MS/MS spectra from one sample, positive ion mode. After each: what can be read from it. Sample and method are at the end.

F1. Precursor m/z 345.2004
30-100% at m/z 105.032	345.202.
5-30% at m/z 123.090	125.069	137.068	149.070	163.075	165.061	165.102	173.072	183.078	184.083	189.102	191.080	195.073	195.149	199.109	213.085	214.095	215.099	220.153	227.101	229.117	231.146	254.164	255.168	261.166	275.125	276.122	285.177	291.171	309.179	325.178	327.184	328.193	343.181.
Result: Precursor loses H2O to 327.184, 2 H2O to 309.179, C2H4O2 to 285.177. No formula scored well. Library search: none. It comes off at 0.4 min.

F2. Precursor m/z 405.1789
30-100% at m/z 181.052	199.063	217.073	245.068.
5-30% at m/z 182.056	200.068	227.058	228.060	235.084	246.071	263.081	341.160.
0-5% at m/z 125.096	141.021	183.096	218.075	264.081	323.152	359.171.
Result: Precursor loses CH2O2 + H2O to 341.160. Tentative formulas, best first: C19H25N4O6+, score 0.17. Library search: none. It comes off at 1.1 min.

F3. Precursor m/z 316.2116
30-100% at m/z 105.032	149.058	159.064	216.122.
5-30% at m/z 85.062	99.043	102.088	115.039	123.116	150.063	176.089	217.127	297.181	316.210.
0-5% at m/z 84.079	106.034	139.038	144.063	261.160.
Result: Tentatively COC(=O)CCC(=O)OCCN1C(C)(C)CC(O)CC1(C)C or a related isomer (C16H29NO5, [M+H]+). Confidence 0.52. It comes off at 1.8 min.
Peak formulas, by exact mass: 316.210 = precursor; 216.122 = C10H18NO4+; 176.089 = C7H14NO4+; 159.064 = C7H11O4+; 149.058 = C9H9O2+; 139.038 = C7H7O3+; 123.116 = C9H15+; 115.039 = C5H7O3+; 105.032 = C7H5O+; 99.043 = C5H7O2+; 84.079 = C5H10N+
Candidates for C16H29NO5 [M+H]+, with the chance of each: COC(=O)CCC(=O)OCCN1C(C)(C)CC(O)CC1(C)C 0.41; C=C(CC(=O)OC)OOCCN1C(C)(C)CC(O)CC1(C)C 0.07; COC(=O)CCC(=O)OCCN1C(C)(C)CCC(O)C1(C)C 0.05; other 0.47

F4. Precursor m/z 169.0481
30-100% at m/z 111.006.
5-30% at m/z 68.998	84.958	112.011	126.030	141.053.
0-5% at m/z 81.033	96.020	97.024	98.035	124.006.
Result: [M+H]+ of C8H8O4; best candidate, uncertain: 2,6-Dimethoxyquinone, COC1=CC(=O)C=C(OC)C1=O. Class: Organooxygen compounds. Confidence 0.60. It comes off at 2.1 min.
Peak formulas, by exact mass: 141.053 = C7H9O3+ loss of CO; 111.006 = C5H3O3+ loss of C3H6O; 68.998 = C3HO2+
Candidates for C8H8O4 [M+H]+, with the chance of each: 2,6-Dimethoxyquinone, COC1=CC(=O)C=C(OC)C1=O 0.60; 2,5-Dimethoxy-1,4-benzoquinone, COC1=CC(=O)C(OC)=CC1=O 0.14; 4,5-dimethoxycyclohexa-3,5-diene-1,2-dione, COC1=CC(=O)C(=O)C=C1OC 0.05; 3,5-dimethoxycyclohexa-3,5-diene-1,2-dione, COC1=CC(=O)C(=O)C(OC)=C1 0.04; other 0.17

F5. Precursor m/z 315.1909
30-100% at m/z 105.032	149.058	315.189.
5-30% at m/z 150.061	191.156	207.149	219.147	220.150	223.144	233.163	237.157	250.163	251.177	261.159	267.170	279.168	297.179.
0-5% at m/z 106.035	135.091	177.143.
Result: Likely formula C15H26N2O5 ([M+H]+, ion C15H27N2O5+). A better scan would help confirm this. Confidence 0.73. It comes off at 2.2 min.
Peak formulas, by exact mass: 315.189 = precursor; 297.179 = C15H25N2O4+ loss of H2O; 279.168 = C15H23N2O3+ loss of 2 H2O; 267.170 = C14H23N2O3+ loss of CH4O2; 261.159 = C15H21N2O2+ loss of 3 H2O; 250.163 = C11H24NO5+ loss of C4H3N; 237.157 = C13H21N2O2+ loss of C2H6O3; 233.163 = C14H21N2O+ loss of CH6O4; 223.144 = C12H19N2O2+ loss of C3H8O3; 219.147 = C13H19N2O+ loss of C2H8O4; 207.149 = C12H19N2O+; 149.058 = C9H9O2+; 135.091 = C8H11N2+; 105.032 = C7H5O+

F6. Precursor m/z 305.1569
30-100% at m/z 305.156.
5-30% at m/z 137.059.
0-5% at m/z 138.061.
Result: Likely Hexaethylene glycol, OCCOCCOCCOCCOCCOCCO (C12H26O7, [M+Na]+). Another ion of the same compound would help confirm this. Confidence 0.74. It comes off at 2.2 min.
Peak formulas, by exact mass: 305.156 = precursor; 137.059 = C8H9O2+

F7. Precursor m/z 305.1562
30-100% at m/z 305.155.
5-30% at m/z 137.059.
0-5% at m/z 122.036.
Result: [M+Na]+ of C12H26O7; best candidate, uncertain: Hexaethylene glycol, OCCOCCOCCOCCOCCOCCO. Another ion of the same compound would help confirm this. Confidence 0.66. It comes off at 2.2 min.
Peak formulas, by exact mass: 305.155 = precursor; 137.059 = C8H9O2+

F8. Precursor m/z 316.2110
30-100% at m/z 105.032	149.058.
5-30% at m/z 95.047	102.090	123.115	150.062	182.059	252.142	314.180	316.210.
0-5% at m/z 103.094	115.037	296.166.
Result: A weak lead: CAR 9:1;O, C16H29NO5, [M+H]+. A better scan would help confirm this. Confidence 0.62. It comes off at 2.4 min.
Peak formulas, by exact mass: 316.210 = precursor; 149.058 = C9H9O2+; 123.115 = C9H15+; 115.037 = C5H7O3+; 105.032 = C7H5O+; 102.090 = C5H12NO+; 95.047 = C6H7O+

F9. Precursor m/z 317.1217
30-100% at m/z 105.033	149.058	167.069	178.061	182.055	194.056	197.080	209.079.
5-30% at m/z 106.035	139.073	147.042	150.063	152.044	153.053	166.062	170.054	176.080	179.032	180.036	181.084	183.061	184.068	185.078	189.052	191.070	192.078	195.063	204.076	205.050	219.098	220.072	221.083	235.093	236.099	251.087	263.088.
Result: Likely formula C14H20O8 ([M+H]+, ion C14H21O8+). A better scan would help confirm this. Confidence 0.73. It comes off at 2.6 min.
Peak formulas, by exact mass: 263.088 = C14H15O5+ loss of 3 H2O; 251.087 = C13H15O5+ loss of CH6O3; 235.093 = C13H15O4+ loss of CH6O4; 219.098 = C13H15O3+ loss of CH6O5; 209.079 = C11H13O4+; 205.050 = C11H9O4+; 197.080 = C10H13O4+; 195.063 = C10H11O4+; 191.070 = C11H11O3+; 189.052 = C11H9O3+; 185.078 = C9H13O4+; 181.084 = C10H13O3+; 167.069 = C9H11O3+; 153.053 = C8H9O3+; 149.058 = C9H9O2+; 147.042 = C9H7O2+; 139.073 = C8H11O2+; 105.033 = C7H5O+

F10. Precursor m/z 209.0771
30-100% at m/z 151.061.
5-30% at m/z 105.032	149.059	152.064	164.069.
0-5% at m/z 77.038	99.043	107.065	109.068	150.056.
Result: No formula scored well. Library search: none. It comes off at 2.7 min.

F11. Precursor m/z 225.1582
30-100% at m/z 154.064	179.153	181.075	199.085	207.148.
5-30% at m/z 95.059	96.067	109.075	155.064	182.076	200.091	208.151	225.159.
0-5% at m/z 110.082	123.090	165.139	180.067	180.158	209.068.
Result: Likely formula C12H20N2O2 ([M+H]+, ion C12H21N2O2+). Class: Fatty Acyls. A better scan would help confirm this. Confidence 0.93. It comes off at 2.8 min.
Peak formulas, by exact mass: 225.159 = precursor; 207.148 = C12H19N2O+ loss of H2O; 179.153 = C11H19N2+ loss of CH2O2; 165.139 = C10H17N2+ loss of C2H4O2; 109.075 = C6H9N2+; 95.059 = C5H7N2+
Candidates for C12H20N2O2 [M+H]+, with the chance of each: 8-(1-methylimidazol-2-yl)octanoic acid, Cn1ccnc1CCCCCCCC(=O)O 0.45; other 0.55

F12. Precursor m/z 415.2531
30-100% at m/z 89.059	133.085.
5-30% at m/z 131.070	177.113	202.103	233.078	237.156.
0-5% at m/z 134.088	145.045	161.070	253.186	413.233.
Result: Likely Nonaethylene glycol, OCCOCCOCCOCCOCCOCCOCCOCCOCCO (C18H38O10, [M+H]+). Confidence 0.89. It comes off at 3.0 min.
Peak formulas, by exact mass: 177.113 = C8H17O4+; 133.085 = C6H13O3+; 131.070 = C6H11O3+; 89.059 = C4H9O2+
Candidates for C18H38O10 [M+H]+, with the chance of each: Nonaethylene glycol, OCCOCCOCCOCCOCCOCCOCCOCCOCCO 0.89; other 0.11

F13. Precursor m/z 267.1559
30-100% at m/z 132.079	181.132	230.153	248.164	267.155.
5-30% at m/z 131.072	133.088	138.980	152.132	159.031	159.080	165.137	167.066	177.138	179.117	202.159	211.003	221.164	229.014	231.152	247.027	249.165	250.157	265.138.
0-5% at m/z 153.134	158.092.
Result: Best ion formula, uncertain: C13H24NaO4+. A better scan would help confirm this. Some main peaks are unassigned, so the spectrum may be mixed. It comes off at 3.0 min.

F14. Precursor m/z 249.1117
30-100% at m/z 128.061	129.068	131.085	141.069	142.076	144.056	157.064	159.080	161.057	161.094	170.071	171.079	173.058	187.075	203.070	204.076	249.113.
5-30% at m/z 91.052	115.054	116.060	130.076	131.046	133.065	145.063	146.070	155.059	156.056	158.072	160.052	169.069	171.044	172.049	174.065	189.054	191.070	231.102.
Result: The ion is C14H17O4+. A better scan would help confirm this. Confidence 0.98. It comes off at 3.3 min.
Peak formulas, by exact mass: 249.113 = precursor; 231.102 = C14H15O3+ loss of H2O; 203.070 = C12H11O3+ loss of C2H6O; 191.070 = C11H11O3+ loss of C3H6O; 189.054 = C11H9O3+ loss of C3H8O; 187.075 = C12H11O2+ loss of C2H6O2; 173.058 = C11H9O2+ loss of C3H8O2; 171.079 = C12H11O+ loss of C2H6O3; 171.044 = C11H7O2+ loss of C3H10O2; 161.094 = C11H13O+ loss of C3H4O3; 161.057 = C10H9O2+ loss of C4H8O2; 159.080 = C11H11O+ loss of C3H6O3; 157.064 = C11H9O+ loss of C3H8O3; 145.063 = C10H9O+; 141.069 = C11H9+; 133.065 = C9H9O+; 131.085 = C10H11+; 131.046 = C9H7O+; 129.068 = C10H9+; 115.054 = C9H7+; 91.052 = C7H7+

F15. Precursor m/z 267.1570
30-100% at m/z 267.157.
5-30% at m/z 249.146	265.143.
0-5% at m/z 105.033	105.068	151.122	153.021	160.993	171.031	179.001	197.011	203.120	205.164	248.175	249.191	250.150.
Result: Tentatively Brassylic acid, O=C(O)CCCCCCCCCCCC(=O)O or a related isomer (C13H24O4, [M+Na]+). Confidence 0.52. It comes off at 3.4 min.
Peak formulas, by exact mass: 267.157 = precursor; 249.146 = C13H22NaO3+ loss of H2O; 105.033 = C7H5O+
Candidates for C13H24O4 [M+Na]+, with the chance of each: Brassylic acid, O=C(O)CCCCCCCCCCCC(=O)O 0.37; other 0.63

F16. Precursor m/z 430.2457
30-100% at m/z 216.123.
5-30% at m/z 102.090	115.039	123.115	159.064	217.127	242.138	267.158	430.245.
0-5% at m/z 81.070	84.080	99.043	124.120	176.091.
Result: Likely COC(=O)CCC(=O)OCCN1C(C)(C)CC(OC(=O)CCC(=O)OC)CC1(C)C (C21H35NO8, [M+H]+). Class: Carboxylic acids and derivatives. Confidence 0.78. It comes off at 3.5 min.
Peak formulas, by exact mass: 267.158 = C15H23O4+; 242.138 = C12H20NO4+; 216.123 = C10H18NO4+; 176.091 = C7H14NO4+; 159.064 = C7H11O4+; 123.115 = C9H15+; 115.039 = C5H7O3+; 102.090 = C5H12NO+; 99.043 = C5H7O2+; 84.080 = C5H10N+ tetrahydropyridinium (piperidine type); 81.070 = C6H9+
Candidates for C21H35NO8 [M+H]+, with the chance of each: COC(=O)CCC(=O)OCCN1C(C)(C)CC(OC(=O)CCC(=O)OC)CC1(C)C 0.78; other 0.22

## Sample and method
Sample origin: Homo sapiens
Acquired on: maXis
Preparation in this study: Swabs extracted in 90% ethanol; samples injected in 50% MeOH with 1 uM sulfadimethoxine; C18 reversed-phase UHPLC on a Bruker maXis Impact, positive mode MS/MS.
Run details: method: C18 RP-UHPLC, positive, Bruker maXis Impact; treatment: before probiotic supplement; clinical group: pregnant; material: rectal swab
Dataset: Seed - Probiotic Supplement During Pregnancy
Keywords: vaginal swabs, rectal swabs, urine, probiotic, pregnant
